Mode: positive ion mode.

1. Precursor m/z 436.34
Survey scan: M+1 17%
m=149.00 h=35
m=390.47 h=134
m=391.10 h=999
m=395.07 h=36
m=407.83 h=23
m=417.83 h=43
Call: Ion formula probably C26H46NO4+. This spectrum alone may not be enough to confirm it. Retention time: 10.8 min. CE 35.

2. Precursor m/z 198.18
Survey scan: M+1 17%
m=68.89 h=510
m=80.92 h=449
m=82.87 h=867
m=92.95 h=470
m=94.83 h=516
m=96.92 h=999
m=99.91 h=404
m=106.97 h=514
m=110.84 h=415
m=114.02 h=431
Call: Ion formula probably C12H24NO+. This spectrum alone may not be enough to confirm it. Retention time: 11.1 min. CE 35.

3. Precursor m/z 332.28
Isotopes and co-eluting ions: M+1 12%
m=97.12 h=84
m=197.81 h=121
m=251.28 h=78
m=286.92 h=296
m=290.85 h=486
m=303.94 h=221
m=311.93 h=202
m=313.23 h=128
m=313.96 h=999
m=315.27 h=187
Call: Ion formula probably C18H38NO4+. This spectrum alone may not be enough to confirm it. Retention time: 11.7 min. CE 35.

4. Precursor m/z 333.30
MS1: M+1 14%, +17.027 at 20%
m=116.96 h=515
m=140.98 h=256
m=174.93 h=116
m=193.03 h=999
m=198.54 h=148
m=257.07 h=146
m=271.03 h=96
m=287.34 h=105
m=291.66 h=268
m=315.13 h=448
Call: Ion formula probably C19H41O4+. This spectrum alone may not be enough to confirm it. Retention time: 11.7 min. CE 35.

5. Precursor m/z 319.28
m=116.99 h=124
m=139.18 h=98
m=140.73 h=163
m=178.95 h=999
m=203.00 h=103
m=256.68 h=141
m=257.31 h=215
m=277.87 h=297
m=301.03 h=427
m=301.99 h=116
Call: Ion formula probably C18H39O4+. This spectrum alone may not be enough to confirm it. Retention time: 11.9 min. CE 35.

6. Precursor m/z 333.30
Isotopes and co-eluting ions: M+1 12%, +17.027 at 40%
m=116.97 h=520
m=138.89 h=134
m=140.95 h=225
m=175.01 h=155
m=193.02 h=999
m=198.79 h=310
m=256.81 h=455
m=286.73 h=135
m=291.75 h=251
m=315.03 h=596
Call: Ion formula probably C19H41O4+. This spectrum alone may not be enough to confirm it. Retention time: 12.1 min. CE 35.

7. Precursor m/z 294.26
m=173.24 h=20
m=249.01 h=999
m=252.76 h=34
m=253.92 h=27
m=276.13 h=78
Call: Ion formula probably C15H36NO4+. This spectrum alone may not be enough to confirm it. Retention time: 12.3 min. CE 35.

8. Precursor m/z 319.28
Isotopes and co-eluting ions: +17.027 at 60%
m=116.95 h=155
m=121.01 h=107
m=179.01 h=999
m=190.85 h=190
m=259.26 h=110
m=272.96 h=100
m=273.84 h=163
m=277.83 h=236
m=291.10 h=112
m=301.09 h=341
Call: Ion formula probably C18H39O4+. This spectrum alone may not be enough to confirm it. Retention time: 12.4 min. CE 35.

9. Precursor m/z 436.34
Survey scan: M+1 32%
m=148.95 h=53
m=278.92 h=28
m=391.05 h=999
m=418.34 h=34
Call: Ion formula probably C26H46NO4+. This spectrum alone may not be enough to confirm it. Retention time: 12.6 min. CE 35.

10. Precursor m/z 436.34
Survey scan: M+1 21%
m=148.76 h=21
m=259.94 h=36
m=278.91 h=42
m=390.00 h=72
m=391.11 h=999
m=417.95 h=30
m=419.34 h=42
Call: Ion formula probably C26H46NO4+. This spectrum alone may not be enough to confirm it. Retention time: 13.1 min. CE 35.

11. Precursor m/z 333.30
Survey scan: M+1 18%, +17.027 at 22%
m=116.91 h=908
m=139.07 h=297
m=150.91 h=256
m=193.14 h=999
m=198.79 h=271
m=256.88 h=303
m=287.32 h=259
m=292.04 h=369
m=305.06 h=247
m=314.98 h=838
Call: Ion formula probably C19H41O4+. This spectrum alone may not be enough to confirm it. Retention time: 13.4 min. CE 35.

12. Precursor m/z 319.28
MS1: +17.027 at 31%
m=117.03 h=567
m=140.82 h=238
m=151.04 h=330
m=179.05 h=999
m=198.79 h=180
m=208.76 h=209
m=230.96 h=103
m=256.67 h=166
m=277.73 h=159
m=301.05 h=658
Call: Ion formula probably C18H39O4+. This spectrum alone may not be enough to confirm it. Retention time: 13.6 min. CE 35.

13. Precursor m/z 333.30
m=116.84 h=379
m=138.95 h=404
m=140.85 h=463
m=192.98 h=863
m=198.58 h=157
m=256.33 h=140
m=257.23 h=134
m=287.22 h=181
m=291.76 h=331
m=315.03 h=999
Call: Ion formula probably C19H41O4+. This spectrum alone may not be enough to confirm it. Retention time: 13.9 min. CE 35.

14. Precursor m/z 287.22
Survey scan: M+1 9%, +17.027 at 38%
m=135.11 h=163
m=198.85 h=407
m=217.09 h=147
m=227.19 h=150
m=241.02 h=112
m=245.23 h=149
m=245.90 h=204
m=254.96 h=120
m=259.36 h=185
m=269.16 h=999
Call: Ion formula probably C16H31O4+. This spectrum alone may not be enough to confirm it. Retention time: 14.3 min. CE 35.

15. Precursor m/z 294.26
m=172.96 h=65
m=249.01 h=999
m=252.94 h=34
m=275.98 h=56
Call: Ion formula probably C15H36NO4+. This spectrum alone may not be enough to confirm it. Retention time: 14.6 min. CE 35.

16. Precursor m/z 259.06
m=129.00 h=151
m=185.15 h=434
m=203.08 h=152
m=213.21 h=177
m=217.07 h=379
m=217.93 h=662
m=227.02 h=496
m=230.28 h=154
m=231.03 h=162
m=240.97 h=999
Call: Ion formula probably C14H11O5+. This spectrum alone may not be enough to confirm it. Retention time: 14.7 min. CE 35.

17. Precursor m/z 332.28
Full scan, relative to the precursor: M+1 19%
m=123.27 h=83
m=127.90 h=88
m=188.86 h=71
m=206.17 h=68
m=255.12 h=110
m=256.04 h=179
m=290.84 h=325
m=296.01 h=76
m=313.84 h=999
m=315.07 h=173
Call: Ion formula probably C18H38NO4+. This spectrum alone may not be enough to confirm it. Retention time: 15.0 min. CE 35.

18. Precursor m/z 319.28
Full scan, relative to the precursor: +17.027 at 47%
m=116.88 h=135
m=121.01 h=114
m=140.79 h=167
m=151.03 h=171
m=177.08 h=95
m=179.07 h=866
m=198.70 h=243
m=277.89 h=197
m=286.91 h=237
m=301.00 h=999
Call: Ion formula probably C18H39O4+. This spectrum alone may not be enough to confirm it. Retention time: 15.1 min. CE 35.

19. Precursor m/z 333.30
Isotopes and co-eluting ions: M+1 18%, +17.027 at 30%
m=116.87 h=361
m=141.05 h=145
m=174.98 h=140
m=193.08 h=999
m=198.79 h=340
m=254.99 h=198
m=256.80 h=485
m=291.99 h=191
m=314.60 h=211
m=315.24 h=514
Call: Ion formula probably C19H41O4+. This spectrum alone may not be enough to confirm it. Retention time: 15.2 min. CE 35.

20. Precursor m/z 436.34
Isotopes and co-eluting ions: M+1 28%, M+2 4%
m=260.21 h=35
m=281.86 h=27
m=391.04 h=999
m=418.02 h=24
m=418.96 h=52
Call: Ion formula probably C26H46NO4+. This spectrum alone may not be enough to confirm it. Retention time: 15.4 min. CE 35.

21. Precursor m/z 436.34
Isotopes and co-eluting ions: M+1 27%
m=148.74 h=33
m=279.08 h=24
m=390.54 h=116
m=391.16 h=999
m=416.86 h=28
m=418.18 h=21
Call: Ion formula probably C26H46NO4+. This spectrum alone may not be enough to confirm it. Retention time: 15.8 min. CE 35.

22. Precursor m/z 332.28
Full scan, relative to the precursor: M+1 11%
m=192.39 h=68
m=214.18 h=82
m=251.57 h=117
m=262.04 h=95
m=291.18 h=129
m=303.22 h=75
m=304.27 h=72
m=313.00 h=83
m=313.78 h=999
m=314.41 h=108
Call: Ion formula probably C18H38NO4+. This spectrum alone may not be enough to confirm it. Retention time: 15.9 min. CE 35.

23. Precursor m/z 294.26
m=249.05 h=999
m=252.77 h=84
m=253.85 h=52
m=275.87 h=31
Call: Ion formula probably C15H36NO4+. This spectrum alone may not be enough to confirm it. Retention time: 16.0 min. CE 35.

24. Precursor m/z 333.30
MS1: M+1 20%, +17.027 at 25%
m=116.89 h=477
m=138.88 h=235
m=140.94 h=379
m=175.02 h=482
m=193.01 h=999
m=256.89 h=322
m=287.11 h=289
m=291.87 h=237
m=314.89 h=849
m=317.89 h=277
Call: Ion formula probably C19H41O4+. This spectrum alone may not be enough to confirm it. Retention time: 16.1 min. CE 35.

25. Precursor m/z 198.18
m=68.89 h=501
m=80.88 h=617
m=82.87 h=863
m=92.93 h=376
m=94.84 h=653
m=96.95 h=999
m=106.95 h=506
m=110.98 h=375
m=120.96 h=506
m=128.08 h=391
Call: Ion formula probably C12H24NO+. This spectrum alone may not be enough to confirm it. Retention time: 16.6 min. CE 35.

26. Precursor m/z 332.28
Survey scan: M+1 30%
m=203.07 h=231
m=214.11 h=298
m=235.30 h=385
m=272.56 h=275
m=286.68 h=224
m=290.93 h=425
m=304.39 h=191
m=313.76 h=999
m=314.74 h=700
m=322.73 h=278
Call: Ion formula probably C18H38NO4+. This spectrum alone may not be enough to confirm it. Retention time: 16.7 min. CE 35.

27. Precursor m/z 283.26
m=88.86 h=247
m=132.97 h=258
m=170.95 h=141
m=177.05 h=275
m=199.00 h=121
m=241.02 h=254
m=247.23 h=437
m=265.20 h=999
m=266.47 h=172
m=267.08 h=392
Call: Ion formula probably C18H35O2+. This spectrum alone may not be enough to confirm it. Retention time: 16.9 min. CE 35.

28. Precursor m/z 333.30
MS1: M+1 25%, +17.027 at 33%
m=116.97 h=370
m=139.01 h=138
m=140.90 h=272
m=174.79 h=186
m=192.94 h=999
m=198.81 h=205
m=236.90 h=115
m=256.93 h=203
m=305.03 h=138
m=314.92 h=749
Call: Ion formula probably C19H41O4+. This spectrum alone may not be enough to confirm it. Retention time: 17.0 min. CE 35.

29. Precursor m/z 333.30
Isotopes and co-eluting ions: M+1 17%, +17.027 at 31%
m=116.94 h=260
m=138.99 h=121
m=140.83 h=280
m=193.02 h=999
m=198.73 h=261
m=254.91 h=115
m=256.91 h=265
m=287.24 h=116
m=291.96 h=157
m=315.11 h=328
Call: Ion formula probably C19H41O4+. This spectrum alone may not be enough to confirm it. Retention time: 17.3 min. CE 35.

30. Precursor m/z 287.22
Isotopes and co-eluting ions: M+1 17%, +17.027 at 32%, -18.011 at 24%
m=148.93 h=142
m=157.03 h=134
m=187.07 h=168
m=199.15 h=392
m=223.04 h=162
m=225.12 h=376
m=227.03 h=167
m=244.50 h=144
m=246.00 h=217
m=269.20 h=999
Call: Ion formula probably C16H31O4+. This spectrum alone may not be enough to confirm it. Retention time: 17.3 min. CE 35.

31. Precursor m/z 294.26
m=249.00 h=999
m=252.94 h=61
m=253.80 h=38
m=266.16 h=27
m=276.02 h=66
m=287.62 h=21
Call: Ion formula probably C15H36NO4+. This spectrum alone may not be enough to confirm it. Retention time: 17.7 min. CE 35.

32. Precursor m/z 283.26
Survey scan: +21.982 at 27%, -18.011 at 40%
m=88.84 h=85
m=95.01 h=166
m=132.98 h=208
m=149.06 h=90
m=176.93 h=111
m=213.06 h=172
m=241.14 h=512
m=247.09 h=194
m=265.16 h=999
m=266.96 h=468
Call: Ion formula probably C18H35O2+. This spectrum alone may not be enough to confirm it. Retention time: 17.8 min. CE 35.

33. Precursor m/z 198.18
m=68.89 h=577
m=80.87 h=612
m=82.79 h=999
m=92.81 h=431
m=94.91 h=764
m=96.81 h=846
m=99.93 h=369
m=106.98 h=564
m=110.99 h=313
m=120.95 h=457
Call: Ion formula probably C12H24NO+. This spectrum alone may not be enough to confirm it. Retention time: 17.9 min. CE 35.

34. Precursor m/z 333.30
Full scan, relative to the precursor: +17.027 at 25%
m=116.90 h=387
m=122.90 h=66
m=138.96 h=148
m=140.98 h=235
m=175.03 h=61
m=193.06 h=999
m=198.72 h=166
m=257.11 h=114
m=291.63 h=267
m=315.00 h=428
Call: Ion formula probably C19H41O4+. This spectrum alone may not be enough to confirm it. Retention time: 18.2 min. CE 35.

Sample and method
Mass spectrometer: LTQ-FT (Thermo Fisher Scientific)
Sample metadata: a blank or control run
Title: LC-MS analysis of 15 vegetables and fruits
Accession: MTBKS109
